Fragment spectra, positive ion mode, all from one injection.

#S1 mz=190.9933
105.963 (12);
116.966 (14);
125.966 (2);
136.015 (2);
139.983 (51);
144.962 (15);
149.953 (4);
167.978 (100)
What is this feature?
Likely inorganic or metal-containing ion. Retention 0.6 min.

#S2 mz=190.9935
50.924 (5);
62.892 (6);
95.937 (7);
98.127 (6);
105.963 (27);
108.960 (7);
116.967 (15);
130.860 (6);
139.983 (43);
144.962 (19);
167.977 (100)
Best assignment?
Likely inorganic or metal-containing ion. Retention 2.3 min.

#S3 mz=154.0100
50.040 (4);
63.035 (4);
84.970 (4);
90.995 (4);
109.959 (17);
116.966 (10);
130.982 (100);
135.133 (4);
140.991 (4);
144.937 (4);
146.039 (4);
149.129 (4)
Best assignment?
Likely inorganic or metal-containing ion. Retention 0.6 min.

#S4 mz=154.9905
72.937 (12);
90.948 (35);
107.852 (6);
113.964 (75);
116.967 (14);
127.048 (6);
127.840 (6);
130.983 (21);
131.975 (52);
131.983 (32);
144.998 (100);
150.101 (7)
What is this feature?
Likely inorganic or metal-containing ion. Retention 1.2 min.

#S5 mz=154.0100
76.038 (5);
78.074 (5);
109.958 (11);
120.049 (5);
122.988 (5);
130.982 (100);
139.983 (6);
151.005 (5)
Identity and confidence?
Likely inorganic or metal-containing ion. Retention 0.5 min.

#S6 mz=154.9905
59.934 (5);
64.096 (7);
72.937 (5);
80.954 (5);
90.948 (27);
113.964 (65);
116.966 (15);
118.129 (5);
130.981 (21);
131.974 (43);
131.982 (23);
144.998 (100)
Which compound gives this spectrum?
Likely inorganic or metal-containing ion. Retention 1.1 min.

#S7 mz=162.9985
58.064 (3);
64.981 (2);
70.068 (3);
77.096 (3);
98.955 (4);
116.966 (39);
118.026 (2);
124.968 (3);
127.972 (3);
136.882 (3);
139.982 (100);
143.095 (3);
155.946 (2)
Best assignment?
Likely inorganic or metal-containing ion. Retention 1.8 min.

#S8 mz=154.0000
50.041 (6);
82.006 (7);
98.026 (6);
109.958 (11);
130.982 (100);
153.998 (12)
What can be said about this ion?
Likely inorganic or metal-containing ion. Retention 0.7 min.

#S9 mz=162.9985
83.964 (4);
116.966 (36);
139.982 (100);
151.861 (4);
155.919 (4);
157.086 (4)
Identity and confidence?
Likely inorganic or metal-containing ion. A better scan would help confirm this. Retention 1.3 min.

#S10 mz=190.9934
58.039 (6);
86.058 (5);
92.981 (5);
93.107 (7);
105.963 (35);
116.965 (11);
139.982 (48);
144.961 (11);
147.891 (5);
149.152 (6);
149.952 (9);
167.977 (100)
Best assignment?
Likely inorganic or metal-containing ion. Retention 2.2 min.

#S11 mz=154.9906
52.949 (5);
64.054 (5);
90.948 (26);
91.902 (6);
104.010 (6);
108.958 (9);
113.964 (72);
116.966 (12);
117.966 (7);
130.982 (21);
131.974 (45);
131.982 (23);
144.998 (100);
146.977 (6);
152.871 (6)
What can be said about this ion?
Likely inorganic or metal-containing ion. Retention 1.0 min.

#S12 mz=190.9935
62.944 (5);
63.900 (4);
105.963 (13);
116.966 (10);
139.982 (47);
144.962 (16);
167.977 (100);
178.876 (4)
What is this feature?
Likely inorganic or metal-containing ion. Retention 0.8 min.

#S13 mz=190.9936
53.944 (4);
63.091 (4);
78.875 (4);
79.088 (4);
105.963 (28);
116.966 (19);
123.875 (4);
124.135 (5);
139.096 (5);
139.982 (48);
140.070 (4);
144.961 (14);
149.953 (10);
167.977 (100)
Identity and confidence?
Likely inorganic or metal-containing ion. Retention 2.7 min.

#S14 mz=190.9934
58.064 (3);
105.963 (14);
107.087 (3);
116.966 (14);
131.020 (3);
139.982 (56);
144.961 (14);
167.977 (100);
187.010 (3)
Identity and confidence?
Likely inorganic or metal-containing ion. Retention 0.5 min.

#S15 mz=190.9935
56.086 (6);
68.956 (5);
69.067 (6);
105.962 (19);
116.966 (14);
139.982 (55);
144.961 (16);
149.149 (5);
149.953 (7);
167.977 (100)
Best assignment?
Likely inorganic or metal-containing ion. Retention 2.4 min.

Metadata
Method: laboratory 4
Run type: blank
Dataset: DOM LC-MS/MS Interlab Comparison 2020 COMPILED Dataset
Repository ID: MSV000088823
